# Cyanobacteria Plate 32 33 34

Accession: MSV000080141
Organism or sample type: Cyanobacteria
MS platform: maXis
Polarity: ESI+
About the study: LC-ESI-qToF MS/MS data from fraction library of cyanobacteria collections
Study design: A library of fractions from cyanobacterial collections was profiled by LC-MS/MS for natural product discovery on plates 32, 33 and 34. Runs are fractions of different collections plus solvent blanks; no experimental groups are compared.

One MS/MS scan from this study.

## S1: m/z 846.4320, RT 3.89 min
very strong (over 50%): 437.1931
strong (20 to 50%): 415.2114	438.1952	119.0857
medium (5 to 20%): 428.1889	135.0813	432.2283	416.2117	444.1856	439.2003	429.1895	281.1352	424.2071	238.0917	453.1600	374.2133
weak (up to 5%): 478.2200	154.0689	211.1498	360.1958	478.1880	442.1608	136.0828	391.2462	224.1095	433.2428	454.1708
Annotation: Small ions: 135.0813 C9H11O+, 119.0857 C9H11+.
